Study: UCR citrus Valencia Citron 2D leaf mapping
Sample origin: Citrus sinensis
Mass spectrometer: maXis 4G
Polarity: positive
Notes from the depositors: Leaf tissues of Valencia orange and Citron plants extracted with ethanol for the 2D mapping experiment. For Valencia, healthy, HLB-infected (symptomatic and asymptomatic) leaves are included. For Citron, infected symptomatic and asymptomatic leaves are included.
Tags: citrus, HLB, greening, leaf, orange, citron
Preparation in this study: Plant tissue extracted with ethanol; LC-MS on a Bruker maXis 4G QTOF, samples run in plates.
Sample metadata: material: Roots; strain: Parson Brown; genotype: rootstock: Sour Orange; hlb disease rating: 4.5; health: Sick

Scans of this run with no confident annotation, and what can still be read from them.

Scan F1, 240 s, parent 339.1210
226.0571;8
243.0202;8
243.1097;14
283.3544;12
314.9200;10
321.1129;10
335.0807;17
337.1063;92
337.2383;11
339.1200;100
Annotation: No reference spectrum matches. Ranked ion formulas (unconfirmed): C12H23N2O7S+ (46% of fragment height). Precursor loses H2O to 321.1129.

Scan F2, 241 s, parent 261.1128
114.0910;4
131.0483;5 (C9H7O+)
187.0386;5 (C11H7O3+ (loss of C4H10O))
189.0554;13 (C11H9O3+ (loss of C4H8O))
203.0715;12 (C12H11O3+ (loss of C3H6O))
230.0536;6
243.1027;17 (C15H15O3+ (loss of H2O))
254.9540;4
259.0976;9
261.1124;100 (precursor)
Annotation: Likely formula C15H16O4 ([M+H]+, ion C15H17O4+). Estimated probability 0.88.
Structure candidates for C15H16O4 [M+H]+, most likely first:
Auraptenol, C=C(C)C(O)Cc1c(OC)ccc2ccc(=O)oc12, p=6%
Isomeranzin, COc1ccc2ccc(=O)oc2c1CC(=O)C(C)C, p=4%
none of these, p=90%

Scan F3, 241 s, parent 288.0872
188.0322;4
217.0479;27
226.7704;5
230.0415;13
233.0824;10 (C13H13O4+ (loss of C2HNO))
245.0791;9
255.0511;22
258.0397;28 (C13H8NO5+ (loss of C2H6))
273.0638;50
288.0858;100 (precursor)
Annotation: Likely formula C15H13NO5 ([M+H]+, ion C15H14NO5+). Estimated probability 0.82.
Structure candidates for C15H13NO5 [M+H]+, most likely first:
Citrusinine II, COc1c(O)cc(O)c2c(=O)c3cccc(O)c3n(C)c12, p=20%
Grandisine III, COc1c(O)ccc2c(=O)c3c(O)cc(O)cc3n(C)c12, p=8%
1,6-dihydroxy-3,5-dimethoxy-10H-acridin-9-one, COc1cc(O)c2c(=O)c3ccc(O)c(OC)c3[nH]c2c1, p=4%
1,3,5-trihydroxy-2-methoxy-10-methylacridin-9-one, COc1c(O)cc2c(c1O)c(=O)c1cccc(O)c1n2C, p=4%
none of these, p=64%

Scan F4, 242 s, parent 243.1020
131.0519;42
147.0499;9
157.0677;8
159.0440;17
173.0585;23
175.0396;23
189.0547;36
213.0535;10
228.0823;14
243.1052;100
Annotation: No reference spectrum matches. No formula scored well. Precursor loses C5H8 to 175.0396.

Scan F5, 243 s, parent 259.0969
187.0395;4 (C11H7O3+ (loss of C4H8O))
189.0540;6 (C11H9O3+ (loss of C4H6O))
203.0680;5
205.0483;8 (C11H9O4+ (loss of C4H6))
217.0486;4 (C12H9O4+ (loss of C3H6))
227.0715;10 (C14H11O3+ (loss of CH4O))
229.0488;12 (C13H9O4+ (loss of C2H6))
234.9449;4
252.9506;4
259.0961;100 (precursor)
Annotation: Likely formula C15H14O4 ([M+H]+, ion C15H15O4+). Estimated probability 0.85.
Structure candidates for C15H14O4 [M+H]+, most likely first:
Xanthoxyletin, COc1c2c(cc3oc(=O)ccc13)OC(C)(C)C=C2, p=24%
5-Methoxyseselin, COc1cc2c(c3oc(=O)ccc13)C=CC(C)(C)O2, p=7%
none of these, p=69%

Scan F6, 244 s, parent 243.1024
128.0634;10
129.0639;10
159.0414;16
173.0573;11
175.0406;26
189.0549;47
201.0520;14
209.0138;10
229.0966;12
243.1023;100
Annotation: Ion formula C15H15O3+; adduct and structure open.

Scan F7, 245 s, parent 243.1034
131.0505;15 (C9H7O+)
159.0450;6 (C10H7O2+ (loss of C5H8O))
168.0656;7
175.0408;7 (C10H7O3+ (loss of C5H8))
184.0885;7
187.0410;7 (C11H7O3+ (loss of C4H8))
189.0548;36 (C11H9O3+ (loss of C4H6))
201.0534;8 (C12H9O3+ (loss of C3H6))
203.0691;7 (C12H11O3+ (loss of C3H4))
243.1008;100 (precursor)
Annotation: Ion formula probably C15H15O3+. Class: Coumarins and derivatives. Estimated probability 0.76.

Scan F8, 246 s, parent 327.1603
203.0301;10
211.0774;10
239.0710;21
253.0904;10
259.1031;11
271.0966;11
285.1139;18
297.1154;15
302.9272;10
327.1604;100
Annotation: Likely formula C20H22O4 ([M+H]+, ion C20H23O4+).

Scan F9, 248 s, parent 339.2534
119.0868;16 (C9H11+)
145.1021;10 (C11H13+)
147.1170;10 (C11H15+)
161.1336;69 (C12H17+)
175.1474;12 (C13H19+)
179.1447;22 (C12H19O+)
201.1649;12
219.1760;45 (C15H23O+)
337.1056;64
339.2535;100 (precursor)
Annotation: Likely formula C20H34O4 ([M+H]+, ion C20H35O4+). Estimated probability 0.87.

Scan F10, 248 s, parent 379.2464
105.0324;5
162.1373;5
201.1645;7 (C15H21+)
277.1776;49 (C15H26NaO3+)
278.1817;11
313.1489;5
315.0401;4
334.2022;4
356.1490;5
379.2459;100 (precursor)
Annotation: Ion formula probably C20H36NaO5+. A better scan would help confirm this. Estimated probability 0.85.

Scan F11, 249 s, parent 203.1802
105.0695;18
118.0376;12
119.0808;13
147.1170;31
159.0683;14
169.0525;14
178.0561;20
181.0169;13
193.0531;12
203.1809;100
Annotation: Ion formula probably C15H23+.

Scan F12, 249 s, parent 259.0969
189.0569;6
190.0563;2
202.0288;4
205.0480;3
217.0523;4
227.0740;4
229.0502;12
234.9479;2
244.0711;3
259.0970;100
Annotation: Ion formula C15H15O4+; adduct and structure open.

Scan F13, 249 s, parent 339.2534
85.0622;13
119.0833;22
145.1018;13 (C11H13+)
159.1092;11
161.1329;100 (C12H17+)
162.1389;19
201.1649;40
219.1739;69 (C15H23O+)
337.1046;64
339.2526;78 (precursor)
Annotation: Ion formula probably C20H35O4+. Estimated probability 0.84.

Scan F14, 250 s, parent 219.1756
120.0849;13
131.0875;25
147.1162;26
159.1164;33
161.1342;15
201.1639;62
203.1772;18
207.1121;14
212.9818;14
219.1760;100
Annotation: Ion formula probably C15H23O+.

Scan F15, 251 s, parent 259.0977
201.0574;5
205.0513;8 (C11H9O4+ (loss of C4H6))
217.0496;4 (C12H9O4+ (loss of C3H6))
217.0894;4
227.0689;6 (C14H11O3+ (loss of CH4O))
229.0502;22 (C13H9O4+ (loss of C2H6))
230.0577;8
234.9466;3
252.9507;4
259.0963;100 (precursor)
Annotation: Likely formula C15H14O4 ([M+H]+, ion C15H15O4+). Estimated probability 0.79.

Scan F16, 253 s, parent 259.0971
189.0579;6
201.0531;6
205.0488;8 (C11H9O4+ (loss of C4H6))
217.0511;9 (C12H9O4+ (loss of C3H6))
227.0691;8 (C14H11O3+ (loss of CH4O))
229.0516;19 (C13H9O4+ (loss of C2H6))
234.9451;4
241.0877;4 (C15H13O3+ (loss of H2O))
244.0724;6
259.0969;100 (precursor)
Annotation: Likely formula C15H14O4 ([M+H]+, ion C15H15O4+). Estimated probability 0.86.
Structure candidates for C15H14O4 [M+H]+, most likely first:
Xanthoxyletin, COc1c2c(cc3oc(=O)ccc13)OC(C)(C)C=C2, p=24%
5-Methoxyseselin, COc1cc2c(c3oc(=O)ccc13)C=CC(C)(C)O2, p=7%
none of these, p=69%

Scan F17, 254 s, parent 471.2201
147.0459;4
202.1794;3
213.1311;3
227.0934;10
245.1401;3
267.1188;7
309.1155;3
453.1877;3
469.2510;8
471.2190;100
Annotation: Ion formula C21H36NaO10+; adduct and structure open. A better scan would help confirm this.

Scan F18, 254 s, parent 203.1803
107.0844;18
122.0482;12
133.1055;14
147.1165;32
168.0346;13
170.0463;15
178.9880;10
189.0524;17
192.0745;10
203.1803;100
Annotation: Ion formula probably C15H23+.

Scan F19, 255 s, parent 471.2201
187.0948;1 (C7H16NaO4+)
193.0511;1 (C10H9O4+)
227.0902;11
245.1387;6
267.1198;6 (C12H20NaO5+)
391.3999;1
409.1738;2
413.1761;2 (C18H30NaO9+ (loss of C3H6O))
469.2526;3
471.2204;100 (precursor)
Annotation: Likely formula C21H36O10 ([M+Na]+, ion C21H36NaO10+). A better scan would help confirm this. Estimated probability 0.92.

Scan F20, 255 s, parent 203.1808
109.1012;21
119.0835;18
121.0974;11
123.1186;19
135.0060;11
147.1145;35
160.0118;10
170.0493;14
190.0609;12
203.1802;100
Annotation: Ion formula probably C15H23+. A better scan would help confirm this.

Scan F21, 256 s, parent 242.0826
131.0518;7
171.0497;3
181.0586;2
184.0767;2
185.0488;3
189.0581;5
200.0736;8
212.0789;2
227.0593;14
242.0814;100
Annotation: Ion formula C14H12NO3+; adduct and structure open. A better scan would help confirm this.

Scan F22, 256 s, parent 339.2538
159.1142;15
161.1324;20 (C12H17+)
201.1628;47
202.1662;12
219.1741;100 (C15H23O+)
220.1818;9
237.1869;13 (C15H25O2+)
321.2407;15 (C20H33O3+ (loss of H2O))
337.1069;26
339.2527;76 (precursor)
Annotation: Ion formula probably C20H35O4+. A better scan would help confirm this. Estimated probability 0.82.

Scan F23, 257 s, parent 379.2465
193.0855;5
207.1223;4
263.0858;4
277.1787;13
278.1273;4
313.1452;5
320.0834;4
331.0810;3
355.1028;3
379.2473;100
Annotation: Ion formula probably C20H36NaO5+. A better scan would help confirm this.

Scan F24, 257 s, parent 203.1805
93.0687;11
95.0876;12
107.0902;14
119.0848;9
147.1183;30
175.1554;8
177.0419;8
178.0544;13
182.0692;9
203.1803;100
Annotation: Ion formula probably C15H23+. A better scan would help confirm this.

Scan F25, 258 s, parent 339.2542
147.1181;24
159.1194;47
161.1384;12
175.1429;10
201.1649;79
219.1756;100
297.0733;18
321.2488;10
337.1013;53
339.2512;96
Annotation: Ion formula probably C20H35O4+.

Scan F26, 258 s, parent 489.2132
133.0646;7 (C9H9O+)
161.0603;25 (C10H9O2+)
407.1856;6 (C25H27O5+ (loss of CH6O4))
411.1755;8
425.1996;6 (C25H29O6+ (loss of CH2O2 + H2O))
427.2140;12 (C25H31O6+ (loss of CH2O3))
443.2067;20 (C25H31O7+ (loss of CH2O2))
444.2146;8
453.1973;7
489.2136;100 (precursor)
Annotation: Ion formula probably C26H33O9+. Estimated probability 0.87.
Structure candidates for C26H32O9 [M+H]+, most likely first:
Ichangin, CC(C)(O)C1CC(=O)C2(C)C(CCC3(C)C(c4ccoc4)OC(=O)C4OC432)C12COC(=O)CC2O, p=19%
isolimonoic acid, CC1(C)OCC2(C(O)CC(=O)O)C1CC(=O)C1(C)C2CCC2(C)C(c3ccoc3)OC(=O)C3OC321, p=7%
Limonoate A-ring-lactone, CC1(C)OC2CC(=O)OCC23C1CC(=O)C1(C)C3CCC(C)(C(O)c2ccoc2)C12OC2C(=O)O, p=4%
none of these, p=70%

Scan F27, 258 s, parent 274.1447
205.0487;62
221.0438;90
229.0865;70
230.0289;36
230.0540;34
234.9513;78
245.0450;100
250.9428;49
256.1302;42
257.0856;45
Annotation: Ion formula C16H20NO3+; adduct and structure open. A better scan would help confirm this. Some main peaks are unassigned, so the spectrum may be mixed.

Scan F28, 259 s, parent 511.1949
143.0847;5
237.1853;5
275.0929;4 (C15H15O5+)
281.0767;6 (C15H14NaO4+)
289.0572;11 (C11H13O9+)
467.1996;6
471.1938;12
509.2093;6
509.2404;5
511.1948;100 (precursor)
Annotation: Ion formula probably C26H32NaO9+. A better scan would help confirm this. Estimated probability 0.80.

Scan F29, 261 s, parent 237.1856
121.1043;4
147.1203;5
161.0975;3
163.1120;3
189.1296;6 (C13H17O+ (loss of C2H8O))
204.1512;7
219.1375;4
219.1758;100 (C15H23O+ (loss of H2O))
220.1769;13
237.1861;12 (precursor)
Annotation: Ion formula C15H25O2+; adduct and structure open. A better scan would help confirm this. Estimated probability 0.98.

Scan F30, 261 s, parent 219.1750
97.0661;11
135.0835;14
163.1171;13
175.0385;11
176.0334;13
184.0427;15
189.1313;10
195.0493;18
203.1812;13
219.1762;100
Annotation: Ion formula probably C15H23O+.

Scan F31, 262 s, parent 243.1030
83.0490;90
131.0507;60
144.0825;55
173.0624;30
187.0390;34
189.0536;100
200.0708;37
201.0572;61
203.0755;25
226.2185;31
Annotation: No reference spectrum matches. No formula scored well. Precursor loses C3H6 to 201.0572.

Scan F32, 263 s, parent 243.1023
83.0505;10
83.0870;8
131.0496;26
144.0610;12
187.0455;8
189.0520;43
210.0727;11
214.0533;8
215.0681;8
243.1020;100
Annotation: Ion formula probably C15H15O3+.

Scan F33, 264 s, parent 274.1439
172.0762;7 (C11H10NO+)
224.1059;15 (C15H14NO+ (loss of CH6O2))
226.0856;34 (C14H12NO2+ (loss of C2H8O))
227.0893;12
229.0822;8
256.0854;8
256.1321;100 (C16H18NO2+ (loss of H2O))
257.0729;14
257.1387;13
259.0956;10
Annotation: Likely formula C16H19NO3 ([M+H]+, ion C16H20NO3+). Estimated probability 0.84.

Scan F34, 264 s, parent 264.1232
86.0229;28 (C3H4NO2+)
121.0219;12
160.0184;8
180.0651;100 (C9H10NO3+ (loss of C5H8O))
190.0633;7
210.0824;12
213.0030;8
239.9414;8
244.9391;10
249.0517;7
Annotation: Ion formula probably C14H18NO4+. Estimated probability 0.63.
